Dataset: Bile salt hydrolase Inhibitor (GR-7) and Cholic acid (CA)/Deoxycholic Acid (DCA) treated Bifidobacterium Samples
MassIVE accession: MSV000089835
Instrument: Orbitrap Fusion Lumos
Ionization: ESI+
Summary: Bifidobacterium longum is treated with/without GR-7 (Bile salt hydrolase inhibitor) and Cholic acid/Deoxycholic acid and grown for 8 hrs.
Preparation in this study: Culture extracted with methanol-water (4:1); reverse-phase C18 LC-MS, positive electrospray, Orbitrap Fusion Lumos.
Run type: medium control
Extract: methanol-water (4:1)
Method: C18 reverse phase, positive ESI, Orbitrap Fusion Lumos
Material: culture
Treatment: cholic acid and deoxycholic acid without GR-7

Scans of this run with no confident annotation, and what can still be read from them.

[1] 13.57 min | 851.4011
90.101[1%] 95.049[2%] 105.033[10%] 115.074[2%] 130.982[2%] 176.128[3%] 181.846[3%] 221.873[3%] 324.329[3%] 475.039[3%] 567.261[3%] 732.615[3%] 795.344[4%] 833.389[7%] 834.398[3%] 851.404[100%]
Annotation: Precursor loses H2O to 833.389. By mass alone: 95.049 C6H7O+.

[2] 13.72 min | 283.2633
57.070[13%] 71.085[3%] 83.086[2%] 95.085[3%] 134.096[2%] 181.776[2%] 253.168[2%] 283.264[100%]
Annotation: Ion C18H35O2+, likely [M+H]+ of C18H34O2; structure open. (p = 0.89).
Assigned peaks: 283.264: C18H35O2+ precursor; 95.085: C7H11+ (loss of C11H24O2); 83.086: C6H11+; 71.085: C5H11+; 57.070: C4H9+

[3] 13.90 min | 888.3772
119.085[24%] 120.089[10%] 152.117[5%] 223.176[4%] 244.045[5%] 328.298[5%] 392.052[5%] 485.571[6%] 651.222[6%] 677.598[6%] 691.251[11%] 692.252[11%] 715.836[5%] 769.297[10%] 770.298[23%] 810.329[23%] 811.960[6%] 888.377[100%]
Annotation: Precursor loses C6H6 to 810.329. By mass alone: 119.085 C9H11+.

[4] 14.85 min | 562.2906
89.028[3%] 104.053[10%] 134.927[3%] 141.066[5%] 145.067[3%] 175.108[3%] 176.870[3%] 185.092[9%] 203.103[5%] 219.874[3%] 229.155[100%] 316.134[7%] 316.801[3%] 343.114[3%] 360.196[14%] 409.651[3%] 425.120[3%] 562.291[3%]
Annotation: Ion C24H44N5O8S+, likely [M+H]+ of C24H43N5O8S; structure open. (p = 0.88).
Assigned peaks: 562.291: C24H44N5O8S+ precursor; 229.155: C11H21N2O3+; 203.103: C8H15N2O4+; 185.092: C8H13N2O3+; 141.066: C6H9N2O2+; 104.053: C4H10NS+

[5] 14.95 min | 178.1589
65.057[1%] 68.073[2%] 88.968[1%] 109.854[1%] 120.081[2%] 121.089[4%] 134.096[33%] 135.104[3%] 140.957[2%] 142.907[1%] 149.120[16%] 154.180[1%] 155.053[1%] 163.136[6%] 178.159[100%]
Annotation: Ion C12H20N+, likely [M+H]+ of C12H19N; structure open. (p = 0.75).
Assigned peaks: 178.159: C12H20N+ precursor; 163.136: C11H17N+•; 149.120: C10H15N+•; 134.096: C9H12N+ (loss of C3H8); 121.089: C8H11N+•; 120.081: C8H10N+ (loss of C4H10)

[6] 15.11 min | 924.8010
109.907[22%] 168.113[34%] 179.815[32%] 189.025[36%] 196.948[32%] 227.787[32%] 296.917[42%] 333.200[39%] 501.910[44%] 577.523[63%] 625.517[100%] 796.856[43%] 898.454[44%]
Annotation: The ion is C59H106NO6+. Some main peaks are unassigned, so the spectrum may be mixed.

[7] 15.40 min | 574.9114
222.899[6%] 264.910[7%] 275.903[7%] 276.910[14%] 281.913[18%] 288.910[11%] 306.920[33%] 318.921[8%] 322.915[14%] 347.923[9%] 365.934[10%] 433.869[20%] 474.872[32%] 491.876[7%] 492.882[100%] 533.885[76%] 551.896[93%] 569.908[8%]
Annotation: Reads as inorganic or metal-containing ion. (p = 0.80)

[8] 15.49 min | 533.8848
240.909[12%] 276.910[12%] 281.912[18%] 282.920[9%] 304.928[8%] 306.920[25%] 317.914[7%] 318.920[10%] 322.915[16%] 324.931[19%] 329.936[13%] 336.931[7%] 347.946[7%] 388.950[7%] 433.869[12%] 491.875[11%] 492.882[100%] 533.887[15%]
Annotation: Reads as inorganic or metal-containing ion. (p = 0.80)

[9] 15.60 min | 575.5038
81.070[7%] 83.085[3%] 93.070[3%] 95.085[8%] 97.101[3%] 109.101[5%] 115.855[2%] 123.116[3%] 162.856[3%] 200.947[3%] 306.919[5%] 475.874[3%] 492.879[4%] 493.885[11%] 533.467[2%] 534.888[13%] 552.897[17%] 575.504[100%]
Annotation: Reads as inorganic or metal-containing ion. (p = 0.80)

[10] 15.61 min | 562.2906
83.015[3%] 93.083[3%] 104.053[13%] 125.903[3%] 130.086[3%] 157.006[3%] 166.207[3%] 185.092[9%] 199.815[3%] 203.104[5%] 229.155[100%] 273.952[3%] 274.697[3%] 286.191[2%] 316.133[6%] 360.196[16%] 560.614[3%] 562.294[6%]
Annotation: Ion C24H44N5O8S+, likely [M+H]+ of C24H43N5O8S; structure open. (p = 0.87).
Assigned peaks: 562.294: C24H44N5O8S+ precursor; 360.196: C16H30N3O4S+; 316.133: C13H22N3O4S+; 229.155: C11H21N2O3+; 203.104: C8H15N2O4+; 185.092: C8H13N2O3+; 104.053: C4H10NS+

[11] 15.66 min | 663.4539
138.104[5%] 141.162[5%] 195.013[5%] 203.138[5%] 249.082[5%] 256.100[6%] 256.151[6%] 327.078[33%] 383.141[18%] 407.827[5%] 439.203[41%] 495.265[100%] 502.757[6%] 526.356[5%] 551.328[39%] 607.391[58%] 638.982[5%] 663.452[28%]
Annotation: Likely Tris(2,4-di-tert-butylphenyl)phosphate, CC(C)(C)c1ccc(OP(=O)(Oc2ccc(C(C)(C)C)cc2C(C)(C)C)Oc2ccc(C(C)(C)C)cc2C(C)(C)C)c(C(C)(C)C)c1 or a close isomer (C42H63O4P, [M+H]+). Likely class: Organic phosphoric acids and derivatives. (p = 0.71).
Assigned peaks: 663.452: C42H64O4P+ precursor; 607.391: C38H56O4P+ (loss of C4H8); 551.328: C34H48O4P+ (loss of C8H16); 495.265: C30H40O4P+ (loss of C12H24); 439.203: C26H32O4P+; 383.141: C22H24O4P+; 327.078: C18H16O4P+
Chance of each structure for C42H63O4P [M+H]+: Tris(2,4-di-tert-butylphenyl)phosphate, CC(C)(C)c1ccc(OP(=O)(Oc2ccc(C(C)(C)C)cc2C(C)(C)C)Oc2ccc(C(C)(C)C)cc2C(C)(C)C)c(C(C)(C)C)c1 (0.47); tris(3,5-ditert-butylphenyl) phosphate, CC(C)(C)c1cc(OP(=O)(Oc2cc(C(C)(C)C)cc(C(C)(C)C)c2)Oc2cc(C(C)(C)C)cc(C(C)(C)C)c2)cc(C(C)(C)C)c1 (0.04); something else (0.49)

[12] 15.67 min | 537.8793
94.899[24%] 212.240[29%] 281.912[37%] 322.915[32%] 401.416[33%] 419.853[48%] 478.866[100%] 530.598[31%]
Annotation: Reads as inorganic or metal-containing ion. (p = 0.65)

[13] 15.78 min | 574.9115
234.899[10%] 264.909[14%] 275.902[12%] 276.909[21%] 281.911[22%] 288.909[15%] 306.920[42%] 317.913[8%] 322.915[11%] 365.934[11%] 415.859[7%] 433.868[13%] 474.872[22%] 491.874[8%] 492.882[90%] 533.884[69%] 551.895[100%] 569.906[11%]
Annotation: Reads as inorganic or metal-containing ion. (p = 0.80)

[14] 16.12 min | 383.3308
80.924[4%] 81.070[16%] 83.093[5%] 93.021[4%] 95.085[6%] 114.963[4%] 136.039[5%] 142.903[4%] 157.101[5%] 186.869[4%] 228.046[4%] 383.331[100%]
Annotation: The ion is C27H43O+. This scan alone may not settle the call.

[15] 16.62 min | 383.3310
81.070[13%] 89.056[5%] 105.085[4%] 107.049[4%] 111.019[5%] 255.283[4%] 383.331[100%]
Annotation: Best ion formula, uncertain: C27H43O+. This scan alone may not settle the call.

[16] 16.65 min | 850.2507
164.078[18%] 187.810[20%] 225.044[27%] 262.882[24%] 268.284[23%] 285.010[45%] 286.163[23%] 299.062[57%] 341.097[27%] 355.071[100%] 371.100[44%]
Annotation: Reads as siloxane background ion. This scan alone may not settle the call. (p = 0.93)

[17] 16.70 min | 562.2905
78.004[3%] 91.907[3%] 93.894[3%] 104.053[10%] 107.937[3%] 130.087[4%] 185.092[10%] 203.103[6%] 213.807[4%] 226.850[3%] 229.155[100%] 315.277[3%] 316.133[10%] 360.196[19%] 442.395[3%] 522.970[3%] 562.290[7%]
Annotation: Ion C24H44N5O8S+, likely [M+H]+ of C24H43N5O8S; structure open. (p = 0.87).
Assigned peaks: 562.290: C24H44N5O8S+ precursor; 360.196: C16H30N3O4S+; 229.155: C11H21N2O3+; 203.103: C8H15N2O4+; 185.092: C8H13N2O3+; 104.053: C4H10NS+

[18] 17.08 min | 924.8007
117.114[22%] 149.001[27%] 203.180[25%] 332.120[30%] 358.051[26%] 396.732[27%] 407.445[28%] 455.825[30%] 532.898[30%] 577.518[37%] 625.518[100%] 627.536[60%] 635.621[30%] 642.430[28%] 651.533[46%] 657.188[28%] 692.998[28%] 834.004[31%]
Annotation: The ion is C59H106NO6+.

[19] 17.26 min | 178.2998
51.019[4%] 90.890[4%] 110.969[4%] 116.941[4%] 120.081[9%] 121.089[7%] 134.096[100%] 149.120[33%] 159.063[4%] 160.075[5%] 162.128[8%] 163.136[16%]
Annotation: No confident match or formula.

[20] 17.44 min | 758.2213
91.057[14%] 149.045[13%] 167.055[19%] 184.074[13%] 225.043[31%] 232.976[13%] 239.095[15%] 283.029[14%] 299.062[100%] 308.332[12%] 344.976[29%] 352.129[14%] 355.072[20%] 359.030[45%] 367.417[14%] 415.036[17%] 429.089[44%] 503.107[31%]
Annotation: Reads as siloxane background ion. (p = 0.95)

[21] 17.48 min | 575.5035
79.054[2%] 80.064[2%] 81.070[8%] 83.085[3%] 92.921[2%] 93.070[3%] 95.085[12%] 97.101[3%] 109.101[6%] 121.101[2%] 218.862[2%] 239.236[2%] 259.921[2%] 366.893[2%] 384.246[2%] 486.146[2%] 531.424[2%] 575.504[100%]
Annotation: Best ion formula, uncertain: C37H67O4+. (p = 0.89).
Assigned peaks: 575.504: C37H67O4+ precursor; 239.236: C16H31O+; 121.101: C9H13+; 109.101: C8H13+; 97.101: C7H13+; 95.085: C7H11+; 93.070: C7H9+; 83.085: C6H11+; 81.070: C6H9+; 79.054: C6H7+

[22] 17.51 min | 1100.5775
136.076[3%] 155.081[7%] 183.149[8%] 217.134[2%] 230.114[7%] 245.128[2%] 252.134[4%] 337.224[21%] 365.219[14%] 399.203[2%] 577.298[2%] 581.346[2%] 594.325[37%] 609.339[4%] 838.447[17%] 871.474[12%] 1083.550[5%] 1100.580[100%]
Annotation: The ion is C55H78N11O13+. (p = 0.98).
Assigned peaks: 1100.580: C55H78N11O13+ precursor; 1083.550: C55H75N10O13+ (loss of NH3); 337.224: C17H29N4O3+; 252.134: C12H18N3O3+; 245.128: C14H17N2O2+; 230.114: C9H16N3O4+; 217.134: C13H17N2O+; 183.149: C10H19N2O+; 155.081: C7H11N2O2+; 136.076: C8H10NO+

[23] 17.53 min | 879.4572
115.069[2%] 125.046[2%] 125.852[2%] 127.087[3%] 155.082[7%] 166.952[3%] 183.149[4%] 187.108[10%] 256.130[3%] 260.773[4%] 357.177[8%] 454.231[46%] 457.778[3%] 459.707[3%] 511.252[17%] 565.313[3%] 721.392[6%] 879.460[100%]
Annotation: Best ion formula, uncertain: C39H63N10O13+. (p = 0.68).
Assigned peaks: 879.460: C39H63N10O13+ precursor; 454.231: C21H28N9O3+; 256.130: C12H14N7+; 187.108: C8H15N2O3+; 183.149: C10H19N2O+; 155.082: C7H11N2O2+; 127.087: C6H11N2O+; 125.046: C4H5N4O+

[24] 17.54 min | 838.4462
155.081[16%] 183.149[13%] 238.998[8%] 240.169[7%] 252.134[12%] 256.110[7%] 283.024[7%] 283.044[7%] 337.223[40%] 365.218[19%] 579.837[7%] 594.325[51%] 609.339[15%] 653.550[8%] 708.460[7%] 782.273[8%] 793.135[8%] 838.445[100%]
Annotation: Ion C41H60N9O10+, likely [M+H]+ of C41H59N9O10; structure open. This scan alone may not settle the call. (p = 0.91).
Assigned peaks: 838.445: C41H60N9O10+ precursor; 365.218: C18H29N4O4+; 337.223: C17H29N4O3+; 283.044: C12H11O8+; 252.134: C12H18N3O3+; 240.169: C10H20N6O+•; 183.149: C10H19N2O+; 155.081: C7H11N2O2+
Chance of each structure for C41H59N9O10 [M+H]+: CCC(C)C(NC(=O)C1CCCN1C(=O)CNC(=O)C1CCCN1C(=O)C(Cc1ccccc1)NC(=O)C1CCCN1)C(=O)N1CCCC1C(=O)NC(CC(N)=O)C(=O)O (0.46); CC(C)CC(NC(=O)C1CCCN1C(=O)CNC(=O)C1CCCN1C(=O)C(Cc1ccccc1)NC(=O)C1CCCN1)C(=O)N1CCCC1C(=O)NC(CC(N)=O)C(=O)O (in silico) (0.04); something else (0.50)

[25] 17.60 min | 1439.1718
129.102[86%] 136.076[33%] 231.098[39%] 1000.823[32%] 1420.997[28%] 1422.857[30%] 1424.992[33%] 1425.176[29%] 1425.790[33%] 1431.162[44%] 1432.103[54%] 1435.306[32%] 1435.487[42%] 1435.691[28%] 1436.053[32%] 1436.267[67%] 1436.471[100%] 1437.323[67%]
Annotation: By mass alone: 136.076 C8H10NO+, 129.102 C6H13N2O+. Possible markers: 136.076 (tyrosine immonium).
